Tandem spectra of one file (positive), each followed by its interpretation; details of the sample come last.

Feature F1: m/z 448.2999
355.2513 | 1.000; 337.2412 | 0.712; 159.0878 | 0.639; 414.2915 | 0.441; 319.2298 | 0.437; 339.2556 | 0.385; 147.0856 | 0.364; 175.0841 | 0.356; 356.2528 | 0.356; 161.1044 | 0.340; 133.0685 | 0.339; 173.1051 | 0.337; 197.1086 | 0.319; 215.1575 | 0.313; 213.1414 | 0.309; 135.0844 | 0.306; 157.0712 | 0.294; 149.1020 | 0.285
No confident match or formula. RT 3.8 min.

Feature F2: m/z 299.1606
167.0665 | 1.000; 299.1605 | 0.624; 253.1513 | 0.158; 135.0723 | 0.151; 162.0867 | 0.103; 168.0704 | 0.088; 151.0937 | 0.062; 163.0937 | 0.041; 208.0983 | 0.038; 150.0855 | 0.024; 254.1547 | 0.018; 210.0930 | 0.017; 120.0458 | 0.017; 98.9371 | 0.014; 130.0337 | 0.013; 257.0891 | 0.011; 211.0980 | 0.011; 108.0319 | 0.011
Tentative formulas, best first: C14H23N2O5+, score 0.17. RT 3.4 min.

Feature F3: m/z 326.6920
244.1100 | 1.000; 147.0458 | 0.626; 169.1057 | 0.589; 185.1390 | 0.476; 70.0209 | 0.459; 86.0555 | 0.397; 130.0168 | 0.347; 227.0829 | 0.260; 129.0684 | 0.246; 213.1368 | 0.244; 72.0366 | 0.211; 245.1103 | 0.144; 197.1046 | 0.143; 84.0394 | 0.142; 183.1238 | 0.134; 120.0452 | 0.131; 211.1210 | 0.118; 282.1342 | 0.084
Unknown. RT 2.8 min.

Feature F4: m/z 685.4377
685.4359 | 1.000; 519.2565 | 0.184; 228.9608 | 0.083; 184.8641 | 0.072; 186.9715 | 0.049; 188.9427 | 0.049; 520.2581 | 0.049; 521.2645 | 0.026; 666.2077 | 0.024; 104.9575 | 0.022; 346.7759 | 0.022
Ion formula probably C42H63NaO4P+. This ion alone may not settle the call. RT 6.5 min.

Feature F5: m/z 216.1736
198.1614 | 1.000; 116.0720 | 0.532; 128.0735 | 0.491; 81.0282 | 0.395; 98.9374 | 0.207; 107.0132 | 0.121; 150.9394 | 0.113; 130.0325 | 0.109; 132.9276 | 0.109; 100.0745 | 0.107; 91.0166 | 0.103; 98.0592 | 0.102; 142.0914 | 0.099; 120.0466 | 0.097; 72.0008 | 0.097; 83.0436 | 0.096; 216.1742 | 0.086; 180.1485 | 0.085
Neutral losses: H2O to 198.1614. RT 2.9 min.

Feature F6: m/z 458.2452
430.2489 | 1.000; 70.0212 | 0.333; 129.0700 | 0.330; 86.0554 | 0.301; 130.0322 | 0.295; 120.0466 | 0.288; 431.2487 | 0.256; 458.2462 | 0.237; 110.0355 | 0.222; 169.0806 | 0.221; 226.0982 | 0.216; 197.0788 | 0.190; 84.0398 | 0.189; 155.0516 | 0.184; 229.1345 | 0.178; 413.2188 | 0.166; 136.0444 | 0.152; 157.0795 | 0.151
Neutral losses: CO to 430.2489. Low-mass fragments fit 129.0700 C10H9+. RT 3.0 min.

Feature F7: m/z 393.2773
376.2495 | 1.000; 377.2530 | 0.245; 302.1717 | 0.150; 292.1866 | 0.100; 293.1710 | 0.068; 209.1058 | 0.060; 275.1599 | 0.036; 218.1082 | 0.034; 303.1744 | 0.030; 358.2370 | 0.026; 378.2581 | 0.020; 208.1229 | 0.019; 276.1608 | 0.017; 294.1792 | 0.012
Tentative formulas, best first: C22H37N2O4+, score 0.40. Neutral losses: NH3 to 376.2495. RT 4.4 min.

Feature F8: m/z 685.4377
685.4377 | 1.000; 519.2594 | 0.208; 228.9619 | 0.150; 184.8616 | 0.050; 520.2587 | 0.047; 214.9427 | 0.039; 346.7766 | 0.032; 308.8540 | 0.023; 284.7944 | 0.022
Composition C42H63NaO4P+; not identified further. This ion alone may not settle the call. RT 6.5 min.

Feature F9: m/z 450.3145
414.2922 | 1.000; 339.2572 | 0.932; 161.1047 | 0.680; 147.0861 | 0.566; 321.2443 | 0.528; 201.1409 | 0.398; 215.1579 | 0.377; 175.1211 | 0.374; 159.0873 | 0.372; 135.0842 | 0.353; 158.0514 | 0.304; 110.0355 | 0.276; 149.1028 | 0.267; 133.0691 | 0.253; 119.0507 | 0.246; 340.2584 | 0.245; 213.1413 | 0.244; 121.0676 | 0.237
Neutral losses: 2 H2O to 414.2922. RT 3.9 min.

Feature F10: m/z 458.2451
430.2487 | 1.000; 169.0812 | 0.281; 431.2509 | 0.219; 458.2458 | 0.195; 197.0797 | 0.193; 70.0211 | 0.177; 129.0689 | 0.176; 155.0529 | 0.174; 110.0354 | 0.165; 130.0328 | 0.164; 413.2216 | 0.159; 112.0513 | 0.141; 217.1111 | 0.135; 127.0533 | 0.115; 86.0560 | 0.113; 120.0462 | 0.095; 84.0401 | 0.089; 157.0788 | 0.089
Neutral losses: CO to 430.2487, CH3NO to 413.2216. RT 3.0 min.

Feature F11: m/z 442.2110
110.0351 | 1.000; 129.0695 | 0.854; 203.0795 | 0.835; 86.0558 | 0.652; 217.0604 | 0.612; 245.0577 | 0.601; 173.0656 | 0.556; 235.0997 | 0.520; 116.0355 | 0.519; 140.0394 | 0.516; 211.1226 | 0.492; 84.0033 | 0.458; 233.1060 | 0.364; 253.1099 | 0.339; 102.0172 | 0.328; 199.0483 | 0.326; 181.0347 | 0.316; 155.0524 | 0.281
Low-mass fragments fit 129.0695 C10H9+. RT 2.6 min.

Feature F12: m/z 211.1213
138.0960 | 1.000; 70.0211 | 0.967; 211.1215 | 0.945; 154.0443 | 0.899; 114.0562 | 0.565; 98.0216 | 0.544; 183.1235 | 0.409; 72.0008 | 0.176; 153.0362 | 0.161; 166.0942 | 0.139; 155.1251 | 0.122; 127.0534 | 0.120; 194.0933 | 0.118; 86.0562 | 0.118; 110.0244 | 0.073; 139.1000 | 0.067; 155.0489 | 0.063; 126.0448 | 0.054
Neutral losses: NH3 to 194.0933. Low-mass fragments fit 110.0244 C5H4NO2+. RT 2.6 min.

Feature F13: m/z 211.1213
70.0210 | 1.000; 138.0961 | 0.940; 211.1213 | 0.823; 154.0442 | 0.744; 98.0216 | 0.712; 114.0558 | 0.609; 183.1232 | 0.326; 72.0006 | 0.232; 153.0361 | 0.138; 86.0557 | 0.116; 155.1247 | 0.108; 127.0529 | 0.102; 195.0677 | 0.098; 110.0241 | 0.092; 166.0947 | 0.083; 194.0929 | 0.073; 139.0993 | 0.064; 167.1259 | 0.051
Low-mass fragments fit 114.0558 C5H8NO2+, 110.0241 C5H4NO2+. RT 2.7 min.

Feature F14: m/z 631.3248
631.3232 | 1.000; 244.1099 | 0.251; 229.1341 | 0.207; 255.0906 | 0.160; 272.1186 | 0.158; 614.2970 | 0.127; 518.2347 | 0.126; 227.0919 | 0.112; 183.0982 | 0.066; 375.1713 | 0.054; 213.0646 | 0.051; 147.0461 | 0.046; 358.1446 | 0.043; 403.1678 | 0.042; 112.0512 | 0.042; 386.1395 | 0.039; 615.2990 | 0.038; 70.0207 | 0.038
Neutral losses: NH3 to 614.2970. RT 2.5 min.

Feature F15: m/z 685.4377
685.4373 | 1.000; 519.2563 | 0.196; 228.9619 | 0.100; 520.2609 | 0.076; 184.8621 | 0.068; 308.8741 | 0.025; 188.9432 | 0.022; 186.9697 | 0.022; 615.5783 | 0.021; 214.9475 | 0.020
Composition C42H63NaO4P+; not identified further. This ion alone may not settle the call. RT 6.5 min.

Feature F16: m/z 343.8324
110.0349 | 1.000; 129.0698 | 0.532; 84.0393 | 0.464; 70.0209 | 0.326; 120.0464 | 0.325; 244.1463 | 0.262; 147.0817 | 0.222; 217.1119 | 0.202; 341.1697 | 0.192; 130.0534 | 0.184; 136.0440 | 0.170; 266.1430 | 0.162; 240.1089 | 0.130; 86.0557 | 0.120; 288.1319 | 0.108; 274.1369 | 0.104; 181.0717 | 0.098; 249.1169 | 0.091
Low-mass fragments fit 129.0698 C10H9+, 110.0349 C4H4N3O+. RT 2.5 min.

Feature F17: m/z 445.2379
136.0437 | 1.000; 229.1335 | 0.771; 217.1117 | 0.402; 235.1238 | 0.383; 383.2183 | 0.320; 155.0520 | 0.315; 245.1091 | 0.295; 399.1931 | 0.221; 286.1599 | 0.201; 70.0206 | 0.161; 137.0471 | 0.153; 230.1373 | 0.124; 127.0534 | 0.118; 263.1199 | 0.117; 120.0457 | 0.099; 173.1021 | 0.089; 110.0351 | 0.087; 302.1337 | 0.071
Reads as magnesium adduct ion (MgC17H38N2O8Na+). RT 3.4 min.

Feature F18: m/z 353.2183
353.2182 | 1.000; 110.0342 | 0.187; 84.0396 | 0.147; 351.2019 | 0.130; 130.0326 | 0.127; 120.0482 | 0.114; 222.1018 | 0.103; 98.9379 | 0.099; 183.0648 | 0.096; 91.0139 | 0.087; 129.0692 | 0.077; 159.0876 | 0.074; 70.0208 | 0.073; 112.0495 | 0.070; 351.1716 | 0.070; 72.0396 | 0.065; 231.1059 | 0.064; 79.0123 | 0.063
Low-mass fragments fit 129.0692 C10H9+, 110.0342 C4H4N3O+. RT 3.8 min.

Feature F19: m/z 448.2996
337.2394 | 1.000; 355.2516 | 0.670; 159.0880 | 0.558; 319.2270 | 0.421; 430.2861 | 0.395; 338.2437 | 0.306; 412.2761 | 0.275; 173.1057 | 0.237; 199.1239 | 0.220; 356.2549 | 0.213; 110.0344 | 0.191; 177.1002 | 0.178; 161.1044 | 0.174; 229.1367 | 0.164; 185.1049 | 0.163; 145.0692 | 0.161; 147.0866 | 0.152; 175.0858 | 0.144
Neutral losses: 2 H2O to 412.2761. Low-mass fragments fit 110.0344 C4H4N3O+. RT 3.9 min.

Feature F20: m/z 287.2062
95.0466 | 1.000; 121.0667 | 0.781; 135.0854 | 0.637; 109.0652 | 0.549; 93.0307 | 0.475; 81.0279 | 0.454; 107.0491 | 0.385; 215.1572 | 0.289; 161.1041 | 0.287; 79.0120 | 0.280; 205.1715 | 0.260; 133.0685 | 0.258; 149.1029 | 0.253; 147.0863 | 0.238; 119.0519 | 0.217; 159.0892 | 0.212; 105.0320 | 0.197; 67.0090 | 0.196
Not annotated. RT 4.0 min.

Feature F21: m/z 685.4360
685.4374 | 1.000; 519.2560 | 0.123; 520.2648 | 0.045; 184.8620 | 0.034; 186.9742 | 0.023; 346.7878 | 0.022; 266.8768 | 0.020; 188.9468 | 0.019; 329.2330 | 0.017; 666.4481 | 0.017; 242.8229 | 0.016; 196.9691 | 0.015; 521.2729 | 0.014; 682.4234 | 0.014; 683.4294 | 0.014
Ion formula probably C42H63NaO4P+. This ion alone may not settle the call. RT 6.5 min.

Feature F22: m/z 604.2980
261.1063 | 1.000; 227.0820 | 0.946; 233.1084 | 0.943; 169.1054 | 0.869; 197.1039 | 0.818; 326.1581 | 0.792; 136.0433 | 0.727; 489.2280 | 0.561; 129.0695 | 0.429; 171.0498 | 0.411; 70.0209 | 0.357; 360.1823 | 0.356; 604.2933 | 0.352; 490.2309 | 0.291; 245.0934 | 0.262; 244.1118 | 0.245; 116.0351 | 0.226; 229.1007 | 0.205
Low-mass fragments fit 129.0695 C10H9+. RT 2.6 min.

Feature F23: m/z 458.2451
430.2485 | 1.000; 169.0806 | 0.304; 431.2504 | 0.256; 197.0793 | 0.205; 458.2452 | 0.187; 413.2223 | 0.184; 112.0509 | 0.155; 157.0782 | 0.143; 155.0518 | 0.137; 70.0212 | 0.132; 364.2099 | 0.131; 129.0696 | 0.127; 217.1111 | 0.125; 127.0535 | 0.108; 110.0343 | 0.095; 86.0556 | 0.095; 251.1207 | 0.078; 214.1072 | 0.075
Neutral losses: CO to 430.2485, CH3NO to 413.2223. Low-mass fragments fit 129.0696 C10H9+, 127.0535 C10H7+, 110.0343 C4H4N3O+. RT 3.0 min.

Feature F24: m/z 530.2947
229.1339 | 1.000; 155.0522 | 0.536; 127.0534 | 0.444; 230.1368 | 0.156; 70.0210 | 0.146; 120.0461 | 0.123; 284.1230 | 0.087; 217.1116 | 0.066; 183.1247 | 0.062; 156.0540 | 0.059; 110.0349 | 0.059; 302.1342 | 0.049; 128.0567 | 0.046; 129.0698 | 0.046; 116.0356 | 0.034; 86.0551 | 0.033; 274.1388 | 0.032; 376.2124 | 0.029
Low-mass fragments fit 127.0534 C10H7+, 110.0349 C4H4N3O+. RT 3.2 min.

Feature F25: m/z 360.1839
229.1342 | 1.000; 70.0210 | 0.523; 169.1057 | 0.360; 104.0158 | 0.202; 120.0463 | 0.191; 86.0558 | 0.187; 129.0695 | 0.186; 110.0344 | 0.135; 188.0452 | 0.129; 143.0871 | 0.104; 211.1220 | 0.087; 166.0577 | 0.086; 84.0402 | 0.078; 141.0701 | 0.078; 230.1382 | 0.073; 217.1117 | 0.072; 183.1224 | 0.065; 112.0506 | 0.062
Low-mass fragments fit 141.0701 C11H9+, 129.0695 C10H9+, 112.0506 C4H6N3O+, 110.0344 C4H4N3O+. RT 2.6 min.

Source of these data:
Species: Paenibacillus
Instrument: impact HD
Run details: medium: BHI; material: bacterial culture extract; treatment: no additive; time: 96 h
Project: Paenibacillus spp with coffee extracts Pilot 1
